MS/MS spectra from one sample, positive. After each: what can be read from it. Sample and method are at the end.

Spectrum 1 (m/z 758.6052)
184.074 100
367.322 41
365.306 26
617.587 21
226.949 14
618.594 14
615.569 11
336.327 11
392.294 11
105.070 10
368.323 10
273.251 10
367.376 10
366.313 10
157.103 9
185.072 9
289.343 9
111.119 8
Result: Tentative composition C43H85NO7P+. Likely class: Glycerophospholipids. Confidence 0.81. RT 13.3 min.
Peak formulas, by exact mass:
- 105.070: C8H9+
- 184.074: C5H15NO4P+
- 336.327: C22H42NO+
- 365.306: C23H41O3+
- 366.313: C19H45NO3P+
- 367.322: C23H43O3+
- 615.569: C41H75O3+
- 617.587: C41H77O3+
- 618.594: C37H81NO3P+

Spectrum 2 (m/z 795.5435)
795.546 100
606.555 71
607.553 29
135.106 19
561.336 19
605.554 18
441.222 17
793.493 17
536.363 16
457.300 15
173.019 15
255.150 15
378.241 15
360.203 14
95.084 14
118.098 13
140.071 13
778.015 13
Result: Low-mass fragments fit 118.098 C4H12N3O+. RT 7.7 min.

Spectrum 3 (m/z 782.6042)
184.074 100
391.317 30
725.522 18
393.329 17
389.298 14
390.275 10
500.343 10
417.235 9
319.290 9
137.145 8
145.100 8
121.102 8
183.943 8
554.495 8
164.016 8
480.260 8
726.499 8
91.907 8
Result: Tentative composition C45H85NO7P+. RT 9.2 min.
Peak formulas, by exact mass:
- 121.102: C9H13+
- 145.100: C11H13+
- 184.074: C5H15NO4P+
- 390.275: C20H41NO4P+
- 554.495: C37H64NO2+

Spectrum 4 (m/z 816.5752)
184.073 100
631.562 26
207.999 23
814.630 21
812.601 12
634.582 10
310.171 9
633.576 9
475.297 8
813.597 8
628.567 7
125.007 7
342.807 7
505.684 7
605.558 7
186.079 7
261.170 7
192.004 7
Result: A weak lead: PC 36:3;O2, C44H82NO10P, [M+H]+. Confidence 0.58. RT 9.8 min.
Peak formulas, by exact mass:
- 184.073: C5H15NO4P+
- 192.004: C5H7NO5P+
- 261.170: C13H25O5+
- 628.567: C41H74NO3+

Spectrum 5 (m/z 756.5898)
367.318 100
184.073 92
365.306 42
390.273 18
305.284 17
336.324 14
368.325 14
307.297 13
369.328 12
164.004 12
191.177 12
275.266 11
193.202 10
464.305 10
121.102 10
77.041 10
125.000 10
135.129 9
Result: Composition C43H83NO7P+; not identified further. RT 8.2 min.

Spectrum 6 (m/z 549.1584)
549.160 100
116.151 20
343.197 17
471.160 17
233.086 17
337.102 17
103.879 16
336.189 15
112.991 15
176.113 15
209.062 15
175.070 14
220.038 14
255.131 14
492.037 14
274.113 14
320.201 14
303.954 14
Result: Composition C24H30NaO13+; not identified further. Another ion of the same compound would help confirm this. Much of the strong signal is not assigned to this ion. RT 4.1 min.

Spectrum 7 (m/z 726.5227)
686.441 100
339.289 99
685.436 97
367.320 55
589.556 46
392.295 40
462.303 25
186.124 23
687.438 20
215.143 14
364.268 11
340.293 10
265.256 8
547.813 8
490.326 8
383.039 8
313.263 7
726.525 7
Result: Unassigned. RT 9.5 min.

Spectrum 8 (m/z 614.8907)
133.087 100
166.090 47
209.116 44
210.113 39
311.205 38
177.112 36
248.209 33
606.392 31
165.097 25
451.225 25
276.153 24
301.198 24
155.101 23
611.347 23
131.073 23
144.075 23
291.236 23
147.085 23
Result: Low-mass fragments fit 133.087 C6H13O3+. RT 7.1 min.

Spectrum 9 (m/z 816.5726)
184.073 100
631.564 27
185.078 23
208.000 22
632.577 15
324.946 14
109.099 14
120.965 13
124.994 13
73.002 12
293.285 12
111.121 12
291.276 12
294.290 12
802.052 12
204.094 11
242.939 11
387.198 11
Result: Probably PS 38:2, C44H82NO10P, as [M+H]+. Confidence 0.74. RT 8.1 min.
Peak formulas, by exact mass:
- 184.073: C5H15NO4P+
- 208.000: C5H7NO6P+
- 293.285: C20H37O+
- 631.564: C41H75O4+
- 632.577: C37H79NO4P+

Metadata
Sample origin: Mus musculus
Acquired on: maXis
Method: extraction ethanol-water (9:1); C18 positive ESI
Extract: ethanol-water (9:1)
Sex: female
Genotype: specific pathogen free
Health: healthy
Study: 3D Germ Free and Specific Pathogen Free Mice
